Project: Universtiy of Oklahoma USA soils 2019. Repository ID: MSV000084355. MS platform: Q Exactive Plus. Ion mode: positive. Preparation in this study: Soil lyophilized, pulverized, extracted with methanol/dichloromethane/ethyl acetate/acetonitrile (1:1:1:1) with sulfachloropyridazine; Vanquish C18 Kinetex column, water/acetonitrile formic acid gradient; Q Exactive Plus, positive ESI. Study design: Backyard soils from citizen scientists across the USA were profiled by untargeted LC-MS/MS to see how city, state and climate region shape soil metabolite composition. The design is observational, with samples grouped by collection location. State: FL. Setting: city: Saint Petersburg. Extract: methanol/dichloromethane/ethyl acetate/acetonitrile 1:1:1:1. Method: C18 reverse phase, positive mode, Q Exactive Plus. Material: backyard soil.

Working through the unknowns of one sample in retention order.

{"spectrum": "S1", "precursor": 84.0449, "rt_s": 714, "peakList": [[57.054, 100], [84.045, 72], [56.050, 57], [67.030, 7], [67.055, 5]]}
Tentative composition C4H6NO+. The call may need more than this one scan.

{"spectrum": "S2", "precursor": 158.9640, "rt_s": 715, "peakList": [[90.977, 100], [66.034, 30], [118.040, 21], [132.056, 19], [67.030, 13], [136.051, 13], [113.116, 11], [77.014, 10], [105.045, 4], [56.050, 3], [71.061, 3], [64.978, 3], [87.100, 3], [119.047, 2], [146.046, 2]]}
Reads as inorganic or metal-containing ion. This scan alone may not settle the call. Confidence 0.78.

{"spectrum": "S3", "precursor": 90.0554, "rt_s": 715, "peakList": [[72.081, 100], [90.055, 91, "C3H8NO2+ (precursor)"], [72.045, 79, "C3H6NO+ (H2O lost)"], [59.037, 23], [55.055, 13], [73.053, 11], [60.045, 10, "C2H6NO+ (CH2O lost)"], [71.892, 9], [58.030, 8, "C2H4NO+ (CH4O lost)"], [67.969, 5]]}
Tentative composition C3H8NO2+. Confidence 0.80.
Chance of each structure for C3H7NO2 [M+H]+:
  0.12 Lactamide, CC(O)C(N)=O
  0.88 other

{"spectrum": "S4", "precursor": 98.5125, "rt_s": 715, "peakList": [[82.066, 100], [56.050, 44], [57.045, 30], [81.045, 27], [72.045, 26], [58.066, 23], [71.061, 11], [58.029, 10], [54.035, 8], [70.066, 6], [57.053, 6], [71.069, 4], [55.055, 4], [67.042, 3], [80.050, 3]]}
Unknown.

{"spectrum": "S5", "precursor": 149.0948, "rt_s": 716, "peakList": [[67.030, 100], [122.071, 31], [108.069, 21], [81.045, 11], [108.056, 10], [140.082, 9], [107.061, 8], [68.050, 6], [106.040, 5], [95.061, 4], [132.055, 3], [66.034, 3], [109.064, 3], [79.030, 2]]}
Fragments with one fitting formula: 122.071 C6H8N3+, 107.061 C6H7N2+, 81.045 C4H5N2+.

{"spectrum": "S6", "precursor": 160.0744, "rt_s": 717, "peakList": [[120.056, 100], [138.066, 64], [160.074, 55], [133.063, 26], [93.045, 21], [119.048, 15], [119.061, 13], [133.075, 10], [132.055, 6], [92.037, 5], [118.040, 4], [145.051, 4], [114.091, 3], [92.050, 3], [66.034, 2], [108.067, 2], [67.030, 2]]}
Neutral losses: HCN to 133.063. Fragments with one fitting formula: 120.056 C6H6N3+, 119.061 C7H7N2+, 93.045 C5H5N2+.

{"spectrum": "S7", "charge_state": "1+", "precursor": 142.1339, "rt_s": 719, "peakList": [[118.968, 100], [100.087, 86, "C4H10N3+ (C3H6 lost)"], [70.066, 76, "C4H8N+ (C3H8N2 lost)"], [59.061, 62, "C2H7N2+ (C5H9N lost)"], [100.051, 61], [84.081, 60, "C5H10N+ (C2H6N2 lost)"], [125.107, 51, "C7H13N2+ (NH3 lost)"], [112.087, 50, "C5H10N3+ (C2H6 lost)"], [142.134, 46, "C7H16N3+ (precursor)"], [59.931, 39], [56.050, 35, "C3H6N+ (C4H10N2 lost)"], [111.092, 29, "C6H11N2+ (CH5N lost)"], [98.072, 26, "C4H8N3+ (C3H8 lost)"], [83.061, 15, "C4H7N2+ (C3H9N lost)"], [58.066, 15, "C3H8N+ (C4H8N2 lost)"], [72.081, 13, "C4H10N+ (C3H6N2 lost)"], [96.081, 12, "C6H10N+ (CH6N2 lost)"], [113.964, 12], [60.045, 12], [98.097, 11, "C6H12N+ (CH4N2 lost)"], [97.076, 10, "C5H9N2+ (C2H7N lost)"], [87.092, 9, "C4H11N2+ (C3H5N lost)"]]}
The ion is C7H16N3+. Confidence 0.99.

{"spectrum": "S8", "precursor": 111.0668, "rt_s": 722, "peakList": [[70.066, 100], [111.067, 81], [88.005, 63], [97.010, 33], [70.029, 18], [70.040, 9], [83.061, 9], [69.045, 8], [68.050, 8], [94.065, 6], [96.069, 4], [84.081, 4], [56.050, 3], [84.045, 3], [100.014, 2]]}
Tentative composition C4H7N4+. May be an in-source fragment.

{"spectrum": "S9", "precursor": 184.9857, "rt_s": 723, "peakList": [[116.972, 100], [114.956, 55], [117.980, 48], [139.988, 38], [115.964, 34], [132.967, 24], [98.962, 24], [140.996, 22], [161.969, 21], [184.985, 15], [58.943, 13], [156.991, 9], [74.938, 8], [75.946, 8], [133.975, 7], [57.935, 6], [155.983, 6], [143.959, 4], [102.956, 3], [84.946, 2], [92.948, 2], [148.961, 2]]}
Reads as inorganic or metal-containing ion. Confidence 0.80.

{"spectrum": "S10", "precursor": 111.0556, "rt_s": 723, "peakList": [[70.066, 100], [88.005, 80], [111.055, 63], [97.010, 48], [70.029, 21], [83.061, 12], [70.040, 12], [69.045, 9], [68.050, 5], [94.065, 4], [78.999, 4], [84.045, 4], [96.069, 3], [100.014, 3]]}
The ion is C5H7N2O+. Another ion of the same compound would help confirm this.

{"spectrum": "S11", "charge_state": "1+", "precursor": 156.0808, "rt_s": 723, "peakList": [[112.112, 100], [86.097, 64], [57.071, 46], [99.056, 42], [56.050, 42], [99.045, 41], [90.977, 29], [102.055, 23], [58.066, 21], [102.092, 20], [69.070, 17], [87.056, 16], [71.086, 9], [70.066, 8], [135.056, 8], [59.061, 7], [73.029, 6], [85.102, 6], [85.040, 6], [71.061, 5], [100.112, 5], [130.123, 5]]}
Fragments with one fitting formula: 56.050 C3H6N+.

{"spectrum": "S12", "charge_state": "1+", "precursor": 141.1023, "rt_s": 724, "peakList": [[99.092, 100, "C5H11N2+ (C2H2O lost)"], [141.102, 91, "C7H13N2O+ (precursor)"], [59.061, 63, "C2H7N2+ (C5H6O lost)"], [83.050, 60, "C5H7O+ (C2H6N2 lost)"], [70.066, 59, "C4H8N+ (C3H5NO lost)"], [116.972, 45], [72.081, 32, "C4H10N+ (C3H3NO lost)"], [75.100, 25], [98.097, 24, "C6H12N+ (HNCO lost)"], [100.076, 14, "C5H10NO+ (C2H3N lost)"], [58.066, 13, "C3H8N+ (C4H5NO lost)"], [82.066, 12, "C5H8N+ (C2H5NO lost)"], [96.081, 12, "C6H10N+ (CH3NO lost)"], [69.045, 8, "C3H5N2+ (C4H8O lost)"]]}
C7H13N2O+; most likely C7H12N2O as [M+H]+. No structure assigned. Confidence 0.86.

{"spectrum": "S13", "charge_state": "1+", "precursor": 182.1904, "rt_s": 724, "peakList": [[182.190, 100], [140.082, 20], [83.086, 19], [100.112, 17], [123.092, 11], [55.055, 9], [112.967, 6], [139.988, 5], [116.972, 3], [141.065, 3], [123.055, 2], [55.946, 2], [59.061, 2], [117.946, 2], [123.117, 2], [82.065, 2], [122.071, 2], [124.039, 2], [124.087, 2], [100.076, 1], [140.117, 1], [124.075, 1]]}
The ion is C12H24N+.

{"spectrum": "S14", "charge_state": "1+", "precursor": 204.1243, "rt_s": 724, "peakList": [[204.125, 100, "C10H14N5+ (precursor)"], [122.071, 53, "C6H8N3+ (C4H6N2 lost)"], [162.907, 14], [187.098, 13, "C10H11N4+ (NH3 lost)"], [163.097, 12, "C8H11N4+ (C2H3N lost)"], [121.966, 8], [146.071, 8, "C8H8N3+ (C2H6N2 lost)"], [162.102, 7], [144.982, 4], [181.004, 3], [86.097, 2], [95.061, 1], [163.086, 1], [105.045, 1], [186.103, 1], [81.045, 1]]}
C10H14N5+; most likely C10H13N5 as [M+H]+. No structure assigned. Confidence 0.70.

{"spectrum": "S15", "charge_state": "1+", "precursor": 330.2034, "rt_s": 726, "peakList": [[207.124, 100, "C10H15N4O+ (C6H9N3 lost)"], [124.087, 85, "C6H10N3+"], [165.113, 62, "C8H13N4+ (C8H11N3O lost)"], [83.061, 25, "C4H7N2+"], [148.087, 22, "C8H10N3+ (C8H14N4O lost)"], [166.098, 14, "C8H12N3O+ (C8H12N4 lost)"], [230.139, 8], [107.061, 5, "C6H7N2+"], [125.071, 5, "C6H9N2O+"], [330.199, 5]]}
Tentative composition C16H24N7O+. Another ion of the same compound would help confirm this. Confidence 0.64.

{"spectrum": "S16", "charge_state": "1+", "precursor": 171.1856, "rt_s": 726, "peakList": [[100.112, 100, "C6H14N+ (C4H9N lost)"], [72.045, 13], [89.071, 10], [72.081, 8, "C4H10N+ (C6H13N lost)"], [55.055, 8, "C4H7+ (C6H16N2 lost)"], [128.143, 5, "C8H18N+ (C2H5N lost)"], [171.185, 4, "C10H23N2+ (precursor)"], [83.086, 3], [88.953, 3]]}
C10H23N2+; most likely C10H22N2 as [M+H]+. No structure assigned. Confidence 0.89.

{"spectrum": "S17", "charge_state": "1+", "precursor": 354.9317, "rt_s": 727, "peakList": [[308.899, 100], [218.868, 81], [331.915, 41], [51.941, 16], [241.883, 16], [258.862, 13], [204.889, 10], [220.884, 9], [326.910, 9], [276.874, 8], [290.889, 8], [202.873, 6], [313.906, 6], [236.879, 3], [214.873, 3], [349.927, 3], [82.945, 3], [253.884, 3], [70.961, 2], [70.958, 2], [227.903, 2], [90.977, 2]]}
Reads as inorganic or metal-containing ion. Confidence 0.80.

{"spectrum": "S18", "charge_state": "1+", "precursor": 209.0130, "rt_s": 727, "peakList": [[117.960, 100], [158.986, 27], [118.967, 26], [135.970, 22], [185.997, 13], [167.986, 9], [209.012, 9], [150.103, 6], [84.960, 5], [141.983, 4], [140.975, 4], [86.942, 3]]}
Reads as inorganic or metal-containing ion. Confidence 0.80.

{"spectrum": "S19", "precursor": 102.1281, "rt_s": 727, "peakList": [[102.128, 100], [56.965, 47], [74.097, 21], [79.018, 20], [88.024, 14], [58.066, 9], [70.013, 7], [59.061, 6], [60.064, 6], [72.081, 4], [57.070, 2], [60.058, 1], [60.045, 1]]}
C6H16N+; most likely C6H15N as [M+H]+. No structure assigned.

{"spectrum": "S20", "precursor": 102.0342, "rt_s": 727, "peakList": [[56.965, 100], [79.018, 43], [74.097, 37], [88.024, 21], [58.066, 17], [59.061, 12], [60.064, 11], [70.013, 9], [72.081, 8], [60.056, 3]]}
Unknown.

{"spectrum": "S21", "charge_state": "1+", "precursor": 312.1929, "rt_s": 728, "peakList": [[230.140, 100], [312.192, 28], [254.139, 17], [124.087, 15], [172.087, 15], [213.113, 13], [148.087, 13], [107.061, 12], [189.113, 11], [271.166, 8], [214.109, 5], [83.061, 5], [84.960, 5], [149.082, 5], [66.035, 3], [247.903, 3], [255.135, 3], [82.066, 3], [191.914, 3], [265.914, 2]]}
Ranked ion formulas (unconfirmed): C15H26N3O4+ 0.64. If right, neutral C15H25N3O4, [M+H]+. Assuming C15H26N3O4+: main product ions: 271.166 C13H23N2O4+, 254.139 C13H20NO4+, 230.140 C11H20NO4+, 213.113 C11H17O4+, 189.113 C9H17O4+, 149.082 C6H13O4+, 148.087 C8H10N3+, 124.087 C6H10N3+, 107.061 C6H7N2+, 83.061 C4H7N2+.

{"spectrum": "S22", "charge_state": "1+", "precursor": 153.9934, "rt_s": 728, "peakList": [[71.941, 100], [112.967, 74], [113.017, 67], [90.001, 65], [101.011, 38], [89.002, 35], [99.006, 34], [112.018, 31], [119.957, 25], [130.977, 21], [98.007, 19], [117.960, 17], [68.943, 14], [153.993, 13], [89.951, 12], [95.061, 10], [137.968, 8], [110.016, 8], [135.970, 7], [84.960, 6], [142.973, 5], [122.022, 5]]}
Reads as inorganic or metal-containing ion. This scan alone may not settle the call. Confidence 0.78.
